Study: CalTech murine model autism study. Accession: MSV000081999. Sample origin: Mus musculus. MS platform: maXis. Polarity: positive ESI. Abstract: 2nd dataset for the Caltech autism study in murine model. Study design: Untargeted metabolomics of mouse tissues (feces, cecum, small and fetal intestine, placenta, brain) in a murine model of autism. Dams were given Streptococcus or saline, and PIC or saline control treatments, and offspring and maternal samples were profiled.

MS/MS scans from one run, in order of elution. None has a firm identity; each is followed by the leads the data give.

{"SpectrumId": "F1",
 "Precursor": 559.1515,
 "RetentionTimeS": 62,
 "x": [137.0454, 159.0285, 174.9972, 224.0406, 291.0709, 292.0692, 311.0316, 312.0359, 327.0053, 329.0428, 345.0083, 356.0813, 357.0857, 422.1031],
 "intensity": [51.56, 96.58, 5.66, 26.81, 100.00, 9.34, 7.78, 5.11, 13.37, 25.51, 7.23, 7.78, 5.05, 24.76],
 "ann": ["", "", "", "", "", "", "", "", "", "", "", "", "", "C13H17N7NaO8+"]}
Annotation: Ion formula C20H24N8NaO10+; adduct and structure open. A better scan would help confirm this. Confidence 0.94.

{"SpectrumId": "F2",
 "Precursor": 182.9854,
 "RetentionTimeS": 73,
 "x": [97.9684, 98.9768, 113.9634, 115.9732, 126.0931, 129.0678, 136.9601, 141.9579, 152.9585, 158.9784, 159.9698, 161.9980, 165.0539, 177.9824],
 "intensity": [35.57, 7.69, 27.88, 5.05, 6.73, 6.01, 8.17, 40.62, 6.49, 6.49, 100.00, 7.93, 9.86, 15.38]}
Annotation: Reads as inorganic or metal-containing ion. Confidence 0.80.

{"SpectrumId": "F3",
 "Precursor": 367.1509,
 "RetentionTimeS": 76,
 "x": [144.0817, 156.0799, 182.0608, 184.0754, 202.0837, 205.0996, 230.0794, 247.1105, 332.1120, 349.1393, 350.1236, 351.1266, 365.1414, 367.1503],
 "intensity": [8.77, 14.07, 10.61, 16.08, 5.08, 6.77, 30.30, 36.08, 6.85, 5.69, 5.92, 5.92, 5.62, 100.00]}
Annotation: Losses from the precursor: NH3 to 350.1236, C6H10O5 to 205.0996. Fragments with one fitting formula: 144.0817 C10H10N+.

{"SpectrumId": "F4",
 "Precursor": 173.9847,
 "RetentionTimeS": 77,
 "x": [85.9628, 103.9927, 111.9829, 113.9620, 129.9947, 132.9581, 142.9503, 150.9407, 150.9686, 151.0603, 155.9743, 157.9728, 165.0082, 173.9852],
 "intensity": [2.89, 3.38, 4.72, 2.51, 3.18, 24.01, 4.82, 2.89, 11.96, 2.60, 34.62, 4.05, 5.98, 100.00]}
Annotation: Reads as inorganic or metal-containing ion. Confidence 0.80.

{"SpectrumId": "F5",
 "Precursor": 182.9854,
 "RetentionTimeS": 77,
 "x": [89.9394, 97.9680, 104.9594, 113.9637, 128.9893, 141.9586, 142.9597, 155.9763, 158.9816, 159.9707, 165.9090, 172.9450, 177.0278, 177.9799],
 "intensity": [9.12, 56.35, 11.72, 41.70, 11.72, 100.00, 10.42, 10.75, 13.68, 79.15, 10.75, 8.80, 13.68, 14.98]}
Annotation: Reads as inorganic or metal-containing ion. Confidence 0.80.

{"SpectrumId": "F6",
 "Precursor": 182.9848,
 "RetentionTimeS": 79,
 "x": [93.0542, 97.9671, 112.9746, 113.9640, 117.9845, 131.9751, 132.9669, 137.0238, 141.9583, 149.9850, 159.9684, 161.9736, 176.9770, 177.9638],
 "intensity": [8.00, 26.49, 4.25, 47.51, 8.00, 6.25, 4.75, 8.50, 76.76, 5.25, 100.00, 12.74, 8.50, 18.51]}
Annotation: Reads as inorganic or metal-containing ion. Confidence 0.80.

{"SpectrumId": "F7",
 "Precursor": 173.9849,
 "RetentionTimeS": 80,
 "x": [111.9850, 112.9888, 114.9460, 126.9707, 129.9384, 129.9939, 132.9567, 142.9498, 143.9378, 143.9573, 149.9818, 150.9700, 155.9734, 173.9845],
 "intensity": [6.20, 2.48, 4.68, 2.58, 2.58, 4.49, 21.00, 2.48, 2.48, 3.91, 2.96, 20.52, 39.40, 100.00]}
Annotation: Reads as inorganic or metal-containing ion. Confidence 0.80.

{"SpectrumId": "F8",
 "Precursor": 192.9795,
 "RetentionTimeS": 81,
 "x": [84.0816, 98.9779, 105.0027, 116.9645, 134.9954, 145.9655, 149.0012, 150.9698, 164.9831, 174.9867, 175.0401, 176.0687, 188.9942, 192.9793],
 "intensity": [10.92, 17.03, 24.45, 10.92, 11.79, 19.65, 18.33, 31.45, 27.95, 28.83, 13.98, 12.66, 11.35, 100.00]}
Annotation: Losses from the precursor: C2H2O to 150.9698.

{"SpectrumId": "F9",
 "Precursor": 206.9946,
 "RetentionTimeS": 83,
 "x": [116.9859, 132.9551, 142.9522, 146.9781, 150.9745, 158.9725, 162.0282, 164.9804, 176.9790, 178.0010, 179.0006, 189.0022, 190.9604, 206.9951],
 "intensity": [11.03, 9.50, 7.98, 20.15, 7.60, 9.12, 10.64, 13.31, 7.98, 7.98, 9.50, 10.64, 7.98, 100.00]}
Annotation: Reads as inorganic or metal-containing ion. Confidence 0.65.

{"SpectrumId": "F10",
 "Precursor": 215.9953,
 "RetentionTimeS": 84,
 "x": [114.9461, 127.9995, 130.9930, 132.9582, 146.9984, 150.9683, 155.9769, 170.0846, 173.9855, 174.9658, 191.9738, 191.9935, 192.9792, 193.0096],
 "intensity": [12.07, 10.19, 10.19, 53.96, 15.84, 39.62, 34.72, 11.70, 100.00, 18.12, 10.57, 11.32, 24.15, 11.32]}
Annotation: Reads as inorganic or metal-containing ion. Confidence 0.80.

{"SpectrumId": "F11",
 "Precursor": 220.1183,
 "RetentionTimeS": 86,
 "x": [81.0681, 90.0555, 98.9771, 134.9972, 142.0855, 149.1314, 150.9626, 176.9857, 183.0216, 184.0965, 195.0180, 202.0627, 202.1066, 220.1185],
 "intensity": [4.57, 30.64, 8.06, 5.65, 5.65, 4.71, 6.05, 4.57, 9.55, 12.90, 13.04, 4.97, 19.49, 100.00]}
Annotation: Tentatively pantothenic acid, CC(C)(CO)C(O)C(=O)NCCC(=O)O (C9H17NO5, [M+H]+).

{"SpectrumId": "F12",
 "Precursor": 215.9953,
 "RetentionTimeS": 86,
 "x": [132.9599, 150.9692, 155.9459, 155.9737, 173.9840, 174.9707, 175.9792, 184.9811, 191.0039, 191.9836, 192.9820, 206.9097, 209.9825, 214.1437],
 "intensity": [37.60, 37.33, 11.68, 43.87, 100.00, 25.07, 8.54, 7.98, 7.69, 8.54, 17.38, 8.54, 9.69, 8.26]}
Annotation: Reads as inorganic or metal-containing ion. Confidence 0.80.

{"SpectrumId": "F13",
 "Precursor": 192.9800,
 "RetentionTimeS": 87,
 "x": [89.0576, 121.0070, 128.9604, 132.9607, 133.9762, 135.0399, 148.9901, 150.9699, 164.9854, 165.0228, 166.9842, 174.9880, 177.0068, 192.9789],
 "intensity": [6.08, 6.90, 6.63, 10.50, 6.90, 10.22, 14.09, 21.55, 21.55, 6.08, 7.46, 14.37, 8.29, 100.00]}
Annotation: Reads as inorganic or metal-containing ion. Confidence 0.65.

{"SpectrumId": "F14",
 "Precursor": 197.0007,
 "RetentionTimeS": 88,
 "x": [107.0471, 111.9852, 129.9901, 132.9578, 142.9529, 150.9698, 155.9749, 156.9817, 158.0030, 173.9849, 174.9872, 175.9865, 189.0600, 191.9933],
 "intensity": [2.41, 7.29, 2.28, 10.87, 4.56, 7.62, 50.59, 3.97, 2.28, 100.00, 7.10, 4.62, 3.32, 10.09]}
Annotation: Reads as inorganic or metal-containing ion. Confidence 0.80.

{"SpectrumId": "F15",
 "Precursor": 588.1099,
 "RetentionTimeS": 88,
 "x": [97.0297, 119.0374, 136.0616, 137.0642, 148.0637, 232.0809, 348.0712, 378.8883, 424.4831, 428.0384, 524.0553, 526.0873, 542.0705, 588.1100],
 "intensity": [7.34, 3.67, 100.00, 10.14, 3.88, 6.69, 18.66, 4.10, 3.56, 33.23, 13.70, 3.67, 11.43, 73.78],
 "ann": ["", "", "", "", "", "", "", "", "", "", "", "", "C15H22N5O13P2+ (C2H6O lost)", "C17H28N5O14P2+ (precursor)"]}
Annotation: [M+H]+ of C17H27N5O14P2; probably CCOC1OC(COP(=O)(O)OP(=O)(O)OCC2OC(n3cnc4c(N)ncnc43)C(O)C2O)C(O)C1O or a near isomer. Confidence 0.71.
Structure candidates for C17H27N5O14P2 [M+H]+, most likely first: CCOC1OC(COP(=O)(O)OP(=O)(O)OCC2OC(n3cnc4c(N)ncnc43)C(O)C2O)C(O)C1O: 0.71; not listed: 0.29

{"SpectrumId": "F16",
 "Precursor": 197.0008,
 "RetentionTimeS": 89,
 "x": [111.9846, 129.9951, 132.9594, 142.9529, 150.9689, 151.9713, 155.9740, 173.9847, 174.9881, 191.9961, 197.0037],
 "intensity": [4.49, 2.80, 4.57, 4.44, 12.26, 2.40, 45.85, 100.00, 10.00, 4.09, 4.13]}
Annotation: Reads as inorganic or metal-containing ion. Confidence 0.80.

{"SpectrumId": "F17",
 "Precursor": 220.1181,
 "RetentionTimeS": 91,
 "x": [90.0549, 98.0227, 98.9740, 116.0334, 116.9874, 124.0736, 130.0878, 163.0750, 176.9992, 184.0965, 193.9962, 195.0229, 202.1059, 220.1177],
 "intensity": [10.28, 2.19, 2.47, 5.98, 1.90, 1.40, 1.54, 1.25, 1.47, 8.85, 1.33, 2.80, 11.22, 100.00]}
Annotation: Ion formula C9H18NO5+; adduct and structure open.

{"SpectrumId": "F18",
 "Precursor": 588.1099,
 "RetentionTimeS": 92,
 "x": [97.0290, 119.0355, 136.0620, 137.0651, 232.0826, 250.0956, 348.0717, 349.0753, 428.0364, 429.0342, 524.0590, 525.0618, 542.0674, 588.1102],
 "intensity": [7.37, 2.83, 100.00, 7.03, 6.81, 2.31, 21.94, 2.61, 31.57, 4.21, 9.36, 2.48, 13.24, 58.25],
 "ann": ["C5H5O2+", "", "C5H6N5+", "", "", "", "", "", "", "", "C15H20N5O12P2+ (C2H8O2 lost)", "", "C15H22N5O13P2+ (C2H6O lost)", "C17H28N5O14P2+ (precursor)"]}
Annotation: Tentatively CCOC1OC(COP(=O)(O)OP(=O)(O)OCC2OC(n3cnc4c(N)ncnc43)C(O)C2O)C(O)C1O or a related isomer (C17H27N5O14P2, [M+H]+). Confidence 0.69.
Structure candidates for C17H27N5O14P2 [M+H]+, most likely first: CCOC1OC(COP(=O)(O)OP(=O)(O)OCC2OC(n3cnc4c(N)ncnc43)C(O)C2O)C(O)C1O: 0.69; not listed: 0.31

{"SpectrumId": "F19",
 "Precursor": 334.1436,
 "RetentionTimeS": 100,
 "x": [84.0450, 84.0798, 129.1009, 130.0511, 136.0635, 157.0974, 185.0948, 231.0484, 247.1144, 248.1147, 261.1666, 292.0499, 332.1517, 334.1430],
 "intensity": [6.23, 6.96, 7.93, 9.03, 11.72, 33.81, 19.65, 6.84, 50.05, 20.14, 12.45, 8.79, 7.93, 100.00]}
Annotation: Best ion formula, uncertain: C13H24N3O5S+.

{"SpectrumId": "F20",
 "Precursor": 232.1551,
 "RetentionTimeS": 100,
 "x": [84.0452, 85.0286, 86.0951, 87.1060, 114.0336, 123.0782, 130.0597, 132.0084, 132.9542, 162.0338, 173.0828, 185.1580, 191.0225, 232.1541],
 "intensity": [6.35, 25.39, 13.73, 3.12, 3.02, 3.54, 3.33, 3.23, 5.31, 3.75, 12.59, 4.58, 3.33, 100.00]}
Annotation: Best ion formula, uncertain: C11H22NO4+.

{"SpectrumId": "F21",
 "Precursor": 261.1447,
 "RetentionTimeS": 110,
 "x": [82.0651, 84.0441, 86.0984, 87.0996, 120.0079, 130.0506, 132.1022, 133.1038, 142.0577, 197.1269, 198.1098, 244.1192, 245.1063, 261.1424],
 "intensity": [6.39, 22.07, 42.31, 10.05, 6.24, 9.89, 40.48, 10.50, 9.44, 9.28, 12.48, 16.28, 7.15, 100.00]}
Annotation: Losses from the precursor: NH3 to 244.1192, C5H7NO3 to 132.1022. Fragments with one fitting formula: 132.1022 C6H14NO2+, 130.0506 C5H8NO3+, 84.0441 C4H6NO+, 82.0651 C5H8N+.

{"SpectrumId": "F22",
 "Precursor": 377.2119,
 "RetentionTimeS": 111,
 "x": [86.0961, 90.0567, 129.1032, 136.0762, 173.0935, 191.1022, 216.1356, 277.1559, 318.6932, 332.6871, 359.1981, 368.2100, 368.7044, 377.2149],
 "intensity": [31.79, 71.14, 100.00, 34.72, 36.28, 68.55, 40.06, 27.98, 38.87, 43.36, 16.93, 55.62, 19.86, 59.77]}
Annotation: Fragments with one fitting formula: 136.0762 C8H10NO+, 129.1032 C6H13N2O+, 86.0961 C5H12N+.

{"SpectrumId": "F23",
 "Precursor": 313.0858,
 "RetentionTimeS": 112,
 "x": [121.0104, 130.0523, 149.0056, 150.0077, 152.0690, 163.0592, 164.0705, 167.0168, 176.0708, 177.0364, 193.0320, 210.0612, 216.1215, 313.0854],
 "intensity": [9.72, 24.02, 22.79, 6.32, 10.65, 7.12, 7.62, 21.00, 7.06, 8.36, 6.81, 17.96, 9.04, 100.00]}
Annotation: Not annotated.

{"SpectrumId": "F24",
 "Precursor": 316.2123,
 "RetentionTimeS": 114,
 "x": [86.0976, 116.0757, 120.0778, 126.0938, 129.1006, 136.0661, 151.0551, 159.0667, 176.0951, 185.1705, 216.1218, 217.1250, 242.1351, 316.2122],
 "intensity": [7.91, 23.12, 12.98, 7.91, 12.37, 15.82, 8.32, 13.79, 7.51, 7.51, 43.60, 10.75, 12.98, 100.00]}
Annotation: Best ion formula, uncertain: C16H30NO5+. A better scan would help confirm this.

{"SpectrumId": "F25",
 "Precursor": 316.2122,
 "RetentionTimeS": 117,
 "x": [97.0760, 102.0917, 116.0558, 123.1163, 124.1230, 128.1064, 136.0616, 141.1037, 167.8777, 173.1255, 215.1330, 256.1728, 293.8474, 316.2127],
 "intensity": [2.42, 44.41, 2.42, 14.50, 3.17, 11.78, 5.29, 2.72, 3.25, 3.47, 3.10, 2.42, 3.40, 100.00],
 "ann": ["", "C5H12NO+", "", "C9H15+", "", "C7H14NO+", "C4H10NO4+", "", "", "", "", "", "", "C16H30NO5+ (precursor)"]}
Annotation: Best ion formula, uncertain: C16H30NO5+. A better scan would help confirm this. Confidence 0.78.
Structure candidates for C16H29NO5 [M+H]+, most likely first: COC(=O)CCC(=O)OCCN1C(C)(C)CC(O)CC1(C)C: 0.15; C=C(CC(=O)OC)OOCCN1C(C)(C)CC(O)CC1(C)C: 0.10; not listed: 0.75

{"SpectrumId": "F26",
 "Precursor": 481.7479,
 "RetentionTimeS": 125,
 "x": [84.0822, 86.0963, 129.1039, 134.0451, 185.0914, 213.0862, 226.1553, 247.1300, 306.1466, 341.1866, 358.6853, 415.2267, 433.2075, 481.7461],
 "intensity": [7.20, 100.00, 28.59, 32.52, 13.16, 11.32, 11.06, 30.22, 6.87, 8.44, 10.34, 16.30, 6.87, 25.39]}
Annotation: Fragments with one fitting formula: 86.0963 C5H12N+.

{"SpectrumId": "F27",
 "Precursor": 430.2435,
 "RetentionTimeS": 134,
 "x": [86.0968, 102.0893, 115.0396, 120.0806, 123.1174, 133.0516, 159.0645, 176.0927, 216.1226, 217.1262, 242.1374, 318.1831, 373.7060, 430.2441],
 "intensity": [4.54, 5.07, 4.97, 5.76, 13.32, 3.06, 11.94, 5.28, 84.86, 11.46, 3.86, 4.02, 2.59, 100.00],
 "ann": ["C5H12N+", "", "C5H7O3+ from *C(=O)CCC(=O)OC", "C8H10N+", "C9H15+", "", "C7H11O4+ from *CCOC(=O)CCC(=O)OC", "C7H14NO4+", "C10H18NO4+", "", "", "", "", "C21H36NO8+ (precursor)"]}
Annotation: [M+H]+ of C21H35NO8, probably COC(=O)CCC(=O)OCCN1C(C)(C)CC(OC(=O)CCC(=O)OC)CC1(C)C. Confidence 0.75.
Structure candidates for C21H35NO8 [M+H]+, most likely first: COC(=O)CCC(=O)OCCN1C(C)(C)CC(OC(=O)CCC(=O)OC)CC1(C)C: 0.75; not listed: 0.25

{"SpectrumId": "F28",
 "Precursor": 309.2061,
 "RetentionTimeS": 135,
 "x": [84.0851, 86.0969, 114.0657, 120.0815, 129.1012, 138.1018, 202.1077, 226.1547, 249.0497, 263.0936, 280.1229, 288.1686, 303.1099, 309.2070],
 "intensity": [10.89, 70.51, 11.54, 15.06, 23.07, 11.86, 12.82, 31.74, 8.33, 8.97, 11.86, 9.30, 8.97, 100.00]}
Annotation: Fragments with one fitting formula: 120.0815 C8H10N+, 86.0969 C5H12N+.

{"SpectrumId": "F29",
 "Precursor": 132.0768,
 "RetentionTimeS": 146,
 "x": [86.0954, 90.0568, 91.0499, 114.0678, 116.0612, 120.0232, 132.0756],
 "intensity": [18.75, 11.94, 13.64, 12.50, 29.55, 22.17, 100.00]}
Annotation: Best ion formula, uncertain: C4H10N3O2+.
